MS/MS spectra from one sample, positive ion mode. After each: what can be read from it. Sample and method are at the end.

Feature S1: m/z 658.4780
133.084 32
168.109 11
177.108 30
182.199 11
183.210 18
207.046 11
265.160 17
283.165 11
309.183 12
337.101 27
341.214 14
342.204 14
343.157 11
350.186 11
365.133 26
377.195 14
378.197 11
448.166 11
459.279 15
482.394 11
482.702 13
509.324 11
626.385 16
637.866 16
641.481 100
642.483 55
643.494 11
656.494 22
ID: Ion formula probably C32H68NO12+. The call may need more than this one scan. Observed at 393 s.

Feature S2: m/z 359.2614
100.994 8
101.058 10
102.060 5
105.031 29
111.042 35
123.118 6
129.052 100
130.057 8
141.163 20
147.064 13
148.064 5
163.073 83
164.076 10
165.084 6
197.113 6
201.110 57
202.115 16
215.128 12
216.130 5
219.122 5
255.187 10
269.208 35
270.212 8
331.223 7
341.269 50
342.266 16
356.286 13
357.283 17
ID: Reads as magnesium adduct ion (MgC17H36N4ONa+). Estimated probability 0.52. Observed at 399 s.

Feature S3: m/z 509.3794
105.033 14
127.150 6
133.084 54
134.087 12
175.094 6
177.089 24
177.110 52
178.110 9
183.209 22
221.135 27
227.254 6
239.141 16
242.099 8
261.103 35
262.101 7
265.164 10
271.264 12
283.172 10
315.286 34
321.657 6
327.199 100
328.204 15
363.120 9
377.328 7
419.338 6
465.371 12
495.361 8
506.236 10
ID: Ion formula probably C30H53O6+. This scan alone may not settle the call. Estimated probability 0.76. Observed at 406 s.
Annotated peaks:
  105.033 = C7H5O+
  175.094 = C8H15O4+
  177.089 = C11H13O2+
  183.209 = C13H27+
  221.135 = C10H21O5+
  239.141 = C17H19O+
  265.164 = C12H25O6+
  271.264 = C17H35O2+
  315.286 = C19H39O3+
  377.328 = C21H45O5+
  419.338 = C23H47O6+
  495.361 = C29H51O6+

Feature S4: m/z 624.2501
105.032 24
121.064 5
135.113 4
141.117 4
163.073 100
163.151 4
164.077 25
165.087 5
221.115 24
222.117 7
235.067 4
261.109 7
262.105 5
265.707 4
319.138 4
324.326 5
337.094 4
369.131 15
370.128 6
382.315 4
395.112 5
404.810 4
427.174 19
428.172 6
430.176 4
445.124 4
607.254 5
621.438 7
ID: Ion formula probably C26H42NO16+. This scan alone may not settle the call. Estimated probability 0.77. Observed at 419 s.
Annotated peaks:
  105.032 = C7H5O+
  121.064 = C8H9O+
  163.073 = C10H11O2+
  221.115 = C13H17O3+
  261.109 = C15H17O4+
  262.105 = C14H16NO4+
  319.138 = C14H23O8+
  337.094 = C9H21O13+
  395.112 = C15H23O12+

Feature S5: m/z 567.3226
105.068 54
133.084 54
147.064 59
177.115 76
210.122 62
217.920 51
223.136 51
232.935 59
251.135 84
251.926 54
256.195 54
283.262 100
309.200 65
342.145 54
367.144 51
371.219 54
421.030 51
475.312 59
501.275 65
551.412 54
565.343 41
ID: Ion formula probably C25H52NaO10S+. This scan alone may not settle the call. Observed at 422 s.

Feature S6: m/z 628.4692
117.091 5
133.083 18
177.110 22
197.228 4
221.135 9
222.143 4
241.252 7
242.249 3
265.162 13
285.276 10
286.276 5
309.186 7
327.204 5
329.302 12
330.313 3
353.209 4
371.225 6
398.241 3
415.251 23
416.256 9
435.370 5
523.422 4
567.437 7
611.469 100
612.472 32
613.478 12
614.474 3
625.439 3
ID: Ion formula probably C34H66N3O5S+. Estimated probability 0.50. Observed at 437 s.
Structure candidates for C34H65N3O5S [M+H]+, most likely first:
  Squalamine, CC(C)C(CCC(C)C1CCC2C3C(O)CC4CC(NCCCNCCCCN)CCC4(C)C3CCC12C)OS(=O)(=O)O (36%)
  not listed (64%)
Annotated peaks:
  117.091 = C6H13O2+
  222.143 = C8H20N3O4+
  241.252 = C16H33O+
  265.162 = C16H25OS+
  285.276 = C18H37O2+
  327.204 = C20H27N2O2+
  329.302 = C20H41O3+
  371.225 = C20H35O4S+
  415.251 = C22H39O5S+

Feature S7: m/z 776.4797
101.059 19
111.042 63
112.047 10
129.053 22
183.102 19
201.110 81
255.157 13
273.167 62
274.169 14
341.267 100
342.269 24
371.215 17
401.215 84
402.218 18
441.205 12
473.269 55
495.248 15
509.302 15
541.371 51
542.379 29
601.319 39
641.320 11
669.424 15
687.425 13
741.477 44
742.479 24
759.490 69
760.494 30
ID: Ion C39H70NO14+, likely [M+NH4]+ of C39H66O14; structure open. Estimated probability 0.90. Observed at 465 s.
Annotated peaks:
  101.059 = C5H9O2+
  111.042 = C6H7O2+
  129.053 = C6H9O3+
  183.102 = C10H15O3+
  201.110 = C10H17O4+
  255.157 = C14H23O4+
  273.167 = C14H25O5+
  341.267 = C20H37O4+
  401.215 = C20H33O8+
  441.205 = C22H33O9+
  473.269 = C24H41O9+
  541.371 = C30H53O8+
  601.319 = C30H49O12+
  687.425 = C36H63O12+

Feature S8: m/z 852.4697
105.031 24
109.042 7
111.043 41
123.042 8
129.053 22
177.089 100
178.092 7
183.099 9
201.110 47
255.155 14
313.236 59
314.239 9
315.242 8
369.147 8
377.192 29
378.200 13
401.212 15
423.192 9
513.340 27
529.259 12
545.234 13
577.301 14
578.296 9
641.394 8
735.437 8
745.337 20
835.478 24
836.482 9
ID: Ion formula probably C44H70NO15+. Estimated probability 0.67. Observed at 497 s.
Annotated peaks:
  105.031 = C7H5O+
  111.043 = C6H7O2+
  123.042 = C7H7O2+
  129.053 = C6H9O3+
  177.089 = C11H13O2+
  183.099 = C10H15O3+
  201.110 = C10H17O4+
  255.155 = C14H23O4+
  313.236 = C18H33O4+
  369.147 = C25H21O3+
  423.192 = C29H27O3+
  513.340 = C28H49O8+
  529.259 = C26H41O11+
  545.234 = C29H37O10+

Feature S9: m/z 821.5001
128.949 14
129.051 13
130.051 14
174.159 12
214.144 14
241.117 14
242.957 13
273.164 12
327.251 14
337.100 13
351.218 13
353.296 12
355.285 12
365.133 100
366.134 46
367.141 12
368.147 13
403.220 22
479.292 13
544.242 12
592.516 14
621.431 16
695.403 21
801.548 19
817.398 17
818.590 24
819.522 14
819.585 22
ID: Ion C43H74NaO13+, likely [M+Na]+ of C43H74O13; structure open. This ion alone may not settle the call. Estimated probability 0.73. Observed at 543 s.
Annotated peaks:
  129.051 = C4H10NaO3+
  241.117 = C14H18NaO2+
  242.957 = C2H4NaO12+
  351.218 = C20H31O5+
  355.285 = C21H39O4+

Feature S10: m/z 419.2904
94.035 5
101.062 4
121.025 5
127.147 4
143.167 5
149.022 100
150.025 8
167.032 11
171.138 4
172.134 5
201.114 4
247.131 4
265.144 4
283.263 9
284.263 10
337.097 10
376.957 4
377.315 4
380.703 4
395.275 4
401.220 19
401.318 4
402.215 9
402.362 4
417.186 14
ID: Ion formula probably C24H39N2O4+. Estimated probability 0.60. Observed at 544 s.
Annotated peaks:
  121.025 = C2H5N2O4+
  149.022 = C8H5O3+
  167.032 = C8H7O4+
  172.134 = C9H18NO2+
  247.131 = C15H19O3+
  265.144 = C15H21O4+
  283.263 = C18H35O2+

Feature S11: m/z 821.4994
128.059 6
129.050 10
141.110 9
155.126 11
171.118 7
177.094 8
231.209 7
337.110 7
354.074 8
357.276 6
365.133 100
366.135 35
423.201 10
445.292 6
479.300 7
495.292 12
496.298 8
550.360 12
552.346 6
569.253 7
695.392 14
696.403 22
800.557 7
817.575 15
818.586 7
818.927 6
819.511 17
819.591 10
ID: Ion C43H74NaO13+, likely [M+Na]+ of C43H74O13; structure open. This ion alone may not settle the call. Estimated probability 0.73. Observed at 545 s.
Annotated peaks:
  129.050 = C4H10NaO3+

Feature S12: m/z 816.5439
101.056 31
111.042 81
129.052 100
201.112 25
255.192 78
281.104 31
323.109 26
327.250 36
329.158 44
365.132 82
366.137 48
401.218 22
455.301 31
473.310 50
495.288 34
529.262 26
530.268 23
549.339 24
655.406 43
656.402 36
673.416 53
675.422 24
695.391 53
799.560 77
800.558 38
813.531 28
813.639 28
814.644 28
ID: Ion formula probably C43H78NO13+. Estimated probability 0.79. Observed at 546 s.
Annotated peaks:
  111.042 = C6H7O2+
  201.112 = C10H17O4+
  255.192 = C15H27O3+
  323.109 = C16H19O7+
  327.250 = C19H35O4+
  329.158 = C16H25O7+
  366.137 = C14H24NO10+
  455.301 = C25H43O7+
  473.310 = C25H45O8+
  495.288 = C27H43O8+
  529.262 = C26H41O11+
  655.406 = C35H59O11+
  656.402 = C34H58NO11+
  673.416 = C35H61O12+
  675.422 = C35H63O12+

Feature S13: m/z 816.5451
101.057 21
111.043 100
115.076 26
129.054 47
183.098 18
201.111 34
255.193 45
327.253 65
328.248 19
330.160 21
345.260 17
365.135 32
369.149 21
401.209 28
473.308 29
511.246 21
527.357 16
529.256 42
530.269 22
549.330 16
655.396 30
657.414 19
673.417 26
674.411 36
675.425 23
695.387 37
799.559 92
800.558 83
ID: Ion formula probably C43H78NO13+. Estimated probability 0.79. Observed at 547 s.
Annotated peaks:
  101.057 = C5H9O2+
  111.043 = C6H7O2+
  115.076 = C6H11O2+
  129.054 = C6H9O3+
  201.111 = C10H17O4+
  255.193 = C15H27O3+
  327.253 = C19H35O4+
  328.248 = C18H34NO4+
  345.260 = C19H37O5+
  401.209 = C27H29O3+
  473.308 = C25H45O8+
  527.357 = C29H51O8+
  529.256 = C26H41O11+
  549.330 = C27H49O11+
  655.396 = C35H59O11+
  657.414 = C35H61O11+
  673.417 = C35H61O12+
  674.411 = C34H60NO12+
  675.425 = C35H63O12+

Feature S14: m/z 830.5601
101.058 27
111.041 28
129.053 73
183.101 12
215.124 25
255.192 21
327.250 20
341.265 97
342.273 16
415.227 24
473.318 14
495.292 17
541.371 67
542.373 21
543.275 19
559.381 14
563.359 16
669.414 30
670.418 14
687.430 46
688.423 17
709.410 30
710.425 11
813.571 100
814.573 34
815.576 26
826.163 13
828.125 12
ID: Ion formula probably C44H80NO13+. Estimated probability 0.59. Observed at 561 s.
Annotated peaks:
  101.058 = C5H9O2+
  129.053 = C6H9O3+
  183.101 = C10H15O3+
  215.124 = C11H19O4+
  255.192 = C15H27O3+
  327.250 = C19H35O4+
  341.265 = C20H37O4+
  495.292 = C27H43O8+
  541.371 = C30H53O8+
  543.275 = C27H43O11+
  559.381 = C30H55O9+
  669.414 = C36H61O11+
  687.430 = C36H63O12+
  688.423 = C35H62NO12+

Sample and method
Organism: Homo sapiens
Acquired on: maXis
This injection: material: skin swab
Study: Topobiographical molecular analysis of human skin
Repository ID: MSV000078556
